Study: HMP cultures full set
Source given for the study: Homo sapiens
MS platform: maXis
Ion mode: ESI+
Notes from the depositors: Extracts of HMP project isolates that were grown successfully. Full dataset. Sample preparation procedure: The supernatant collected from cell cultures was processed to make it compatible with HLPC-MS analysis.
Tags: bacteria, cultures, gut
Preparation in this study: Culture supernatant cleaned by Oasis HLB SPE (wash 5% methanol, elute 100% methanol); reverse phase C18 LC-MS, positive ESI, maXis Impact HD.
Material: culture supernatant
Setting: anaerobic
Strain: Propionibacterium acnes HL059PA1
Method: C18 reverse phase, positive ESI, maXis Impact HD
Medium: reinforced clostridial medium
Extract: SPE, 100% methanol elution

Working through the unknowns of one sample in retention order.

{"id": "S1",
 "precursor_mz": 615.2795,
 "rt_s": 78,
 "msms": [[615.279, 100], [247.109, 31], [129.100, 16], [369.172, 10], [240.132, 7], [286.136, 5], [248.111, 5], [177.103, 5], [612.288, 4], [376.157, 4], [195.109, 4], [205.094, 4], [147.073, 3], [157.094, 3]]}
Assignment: Likely formula C26H42N6O9S ([M+H]+, ion C26H43N6O9S+). A better scan would help confirm this.
Peak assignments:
177.103 C10H13N2O+
615.279 precursor

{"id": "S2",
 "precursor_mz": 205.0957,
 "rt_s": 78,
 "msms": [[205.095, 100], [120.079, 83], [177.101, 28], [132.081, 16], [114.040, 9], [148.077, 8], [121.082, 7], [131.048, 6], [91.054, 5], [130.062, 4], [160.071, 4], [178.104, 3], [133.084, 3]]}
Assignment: Ion formula C11H13N2O2+; adduct and structure open. A better scan would help confirm this.

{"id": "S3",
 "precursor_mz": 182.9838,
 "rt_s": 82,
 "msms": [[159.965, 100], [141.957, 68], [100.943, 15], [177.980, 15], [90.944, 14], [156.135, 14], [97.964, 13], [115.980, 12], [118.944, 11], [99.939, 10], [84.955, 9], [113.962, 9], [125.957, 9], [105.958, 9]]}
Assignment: Reads as inorganic or metal-containing ion. A better scan would help confirm this.

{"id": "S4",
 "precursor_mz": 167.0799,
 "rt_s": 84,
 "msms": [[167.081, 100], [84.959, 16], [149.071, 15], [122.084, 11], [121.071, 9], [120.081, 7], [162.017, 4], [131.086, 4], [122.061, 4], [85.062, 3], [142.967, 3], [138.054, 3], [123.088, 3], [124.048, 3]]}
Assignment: Small ions: 120.081 C8H10N+. Possible markers: 120.081 (phenylalanine immonium).

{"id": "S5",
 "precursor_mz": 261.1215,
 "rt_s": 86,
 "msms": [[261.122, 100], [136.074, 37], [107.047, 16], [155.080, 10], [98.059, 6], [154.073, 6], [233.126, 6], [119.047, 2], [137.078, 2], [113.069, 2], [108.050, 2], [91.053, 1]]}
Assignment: Likely cyclo(tyrosyl-prolyl), O=C1NC(Cc2ccc(O)cc2)C(=O)N2CCCC12 or a close isomer (C14H16N2O3, [M+H]+). Likely class: Carboxylic acids and derivatives.
Peak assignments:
98.059 C5H8NO+
136.074 C8H10NO+
154.073 C7H10N2O2+•
155.080 C7H11N2O2+
233.126 C13H17N2O2+ (loss of CO)
261.122 precursor
Chance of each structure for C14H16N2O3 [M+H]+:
cyclo(tyrosyl-prolyl), O=C1NC(Cc2ccc(O)cc2)C(=O)N2CCCC12: 85%
none of these: 15%

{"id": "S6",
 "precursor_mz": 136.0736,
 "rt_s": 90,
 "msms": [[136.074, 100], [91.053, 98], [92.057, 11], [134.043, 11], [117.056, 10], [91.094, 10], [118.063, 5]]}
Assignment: Tentative composition C6H11NNaO+. A better scan would help confirm this.

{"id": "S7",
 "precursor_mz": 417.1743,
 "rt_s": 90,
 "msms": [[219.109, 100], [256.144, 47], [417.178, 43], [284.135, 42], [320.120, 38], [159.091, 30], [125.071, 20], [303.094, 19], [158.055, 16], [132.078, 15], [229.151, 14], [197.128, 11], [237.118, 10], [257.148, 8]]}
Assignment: Tentatively O=C(O)CC(NC(=O)C(Cc1c[nH]c2ccccc12)NC(=O)C1CCCN1)C(=O)O or a related isomer (C20H24N4O6, [M+H]+).
Peak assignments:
125.071 C6H9N2O+
158.055 C5H8N3O3+
159.091 C10H11N2+
197.128 C10H17N2O2+
219.109 C7H15N4O4+
237.118 C7H17N4O5+
256.144 C15H18N3O+
284.135 C13H20N2O5+•
417.178 precursor
Chance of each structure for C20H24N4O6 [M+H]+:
O=C(O)CC(NC(=O)C(Cc1c[nH]c2ccccc12)NC(=O)C1CCCN1)C(=O)O: 55%
none of these: 45%

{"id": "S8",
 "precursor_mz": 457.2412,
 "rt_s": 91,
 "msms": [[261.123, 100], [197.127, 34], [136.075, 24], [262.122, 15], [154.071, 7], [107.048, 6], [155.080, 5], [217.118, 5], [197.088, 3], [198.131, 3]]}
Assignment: Tentatively Mabetailiamide, CC(C)C1NC(=O)C2CCCN2C(=O)C(Cc2ccc(O)cc2)NC(=O)C2CCCN2C1=O or a related isomer (C24H32N4O5, [M+H]+). Likely class: Carboxylic acids and derivatives.
Peak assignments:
107.048 C7H7O+
136.075 C8H10NO+
154.071 C4H12NO5+
155.080 C7H11N2O2+
197.127 C10H17N2O2+
217.118 C9H17N2O4+
261.123 C14H17N2O3+
262.122 C18H16NO+
Chance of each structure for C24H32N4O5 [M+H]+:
Mabetailiamide, CC(C)C1NC(=O)C2CCCN2C(=O)C(Cc2ccc(O)cc2)NC(=O)C2CCCN2C1=O: 58%
none of these: 42%

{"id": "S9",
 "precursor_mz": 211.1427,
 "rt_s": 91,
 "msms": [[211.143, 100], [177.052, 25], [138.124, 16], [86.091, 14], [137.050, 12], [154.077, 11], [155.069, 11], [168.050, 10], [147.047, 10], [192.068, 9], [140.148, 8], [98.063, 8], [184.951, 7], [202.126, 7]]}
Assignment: Ion formula C11H19N2O2+; adduct and structure open. A better scan would help confirm this.

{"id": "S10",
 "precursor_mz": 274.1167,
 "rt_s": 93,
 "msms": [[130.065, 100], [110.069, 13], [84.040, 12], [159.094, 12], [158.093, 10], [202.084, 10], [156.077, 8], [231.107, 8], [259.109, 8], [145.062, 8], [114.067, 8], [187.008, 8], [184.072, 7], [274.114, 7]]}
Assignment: Likely formula C14H15N3O3 ([M+H]+, ion C14H16N3O3+). A better scan would help confirm this.
Peak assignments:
130.065 C9H8N+
156.077 C6H10N3O2+
158.093 C6H12N3O2+
184.072 C7H10N3O3+ (loss of C7H6)
202.084 C12H12NO2+ (loss of C2H4N2O)

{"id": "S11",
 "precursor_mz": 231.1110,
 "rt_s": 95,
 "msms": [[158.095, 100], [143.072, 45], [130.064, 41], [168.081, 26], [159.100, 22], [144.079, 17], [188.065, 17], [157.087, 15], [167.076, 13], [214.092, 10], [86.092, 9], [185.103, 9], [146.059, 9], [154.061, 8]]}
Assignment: [M+H]+ of C13H14N2O2, probably Tetrahydroharman-3-carboxylic acid, CC1NC(C(=O)O)Cc2c1[nH]c1ccccc21. Likely class: Harmala alkaloids.
Peak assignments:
130.064 C9H8N+ indolylmethyl (quinolinium)
143.072 C10H9N+•
144.079 C10H10N+ (loss of C3H5NO2)
146.059 C9H8NO+ (loss of C4H7NO)
157.087 C11H11N+•
158.095 C11H12N+ (loss of C2H3NO2)
168.081 C12H10N+ (loss of CH5NO2)
Chance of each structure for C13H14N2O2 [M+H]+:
Tetrahydroharman-3-carboxylic acid, CC1NC(C(=O)O)Cc2c1[nH]c1ccccc21: 70%
CC1c2c([nH]c3ccccc23)CNC1C(=O)O: 4%
none of these: 26%

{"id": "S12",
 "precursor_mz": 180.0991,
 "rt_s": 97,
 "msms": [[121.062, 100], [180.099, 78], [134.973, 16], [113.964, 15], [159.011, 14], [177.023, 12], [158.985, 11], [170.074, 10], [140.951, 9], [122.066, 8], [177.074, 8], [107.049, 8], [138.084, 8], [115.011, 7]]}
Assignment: No annotation.

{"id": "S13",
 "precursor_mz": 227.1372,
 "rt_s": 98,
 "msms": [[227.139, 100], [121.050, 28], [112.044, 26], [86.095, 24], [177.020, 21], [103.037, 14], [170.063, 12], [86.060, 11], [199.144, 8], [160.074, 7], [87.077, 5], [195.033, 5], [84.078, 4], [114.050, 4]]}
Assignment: Ion formula C11H19N2O3+; adduct and structure open. A better scan would help confirm this. Much of the strong signal is not assigned to this ion.

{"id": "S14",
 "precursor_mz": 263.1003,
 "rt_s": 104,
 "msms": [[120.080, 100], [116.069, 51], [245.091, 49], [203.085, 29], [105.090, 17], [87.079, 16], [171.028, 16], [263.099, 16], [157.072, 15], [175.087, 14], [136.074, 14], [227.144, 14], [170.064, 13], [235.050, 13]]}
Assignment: Likely formula C13H14N2O4 ([M+H]+, ion C13H15N2O4+). A better scan would help confirm this.
Peak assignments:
87.079 C5H11O+
116.069 C5H10NO2+
120.080 C8H10N+
175.087 C10H11N2O+ (loss of C3H4O3)
245.091 C13H13N2O3+ (loss of H2O)
Chance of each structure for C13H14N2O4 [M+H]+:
O=C(O)CC1NC(=O)C(Cc2ccccc2)NC1=O: 12%
CC1(c2ccccc2)NC(=O)N(CCC(=O)O)C1=O: 3%
none of these: 85%

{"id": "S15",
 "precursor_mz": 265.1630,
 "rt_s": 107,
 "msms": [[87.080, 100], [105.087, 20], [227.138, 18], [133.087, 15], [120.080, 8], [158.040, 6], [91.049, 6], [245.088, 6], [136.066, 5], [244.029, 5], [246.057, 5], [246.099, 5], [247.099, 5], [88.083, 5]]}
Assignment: Tentative composition C12H25O6+. A better scan would help confirm this.
Peak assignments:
87.080 C5H11O+
133.087 C6H13O3+
Chance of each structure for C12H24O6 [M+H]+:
18-Crown-6, C1COCCOCCOCCOCCOCCO1: 17%
2-ethoxy-2-(4-methoxybutoxy)-2-propoxyacetic acid, CCCOC(OCC)(OCCCCOC)C(=O)O: 3%
none of these: 80%
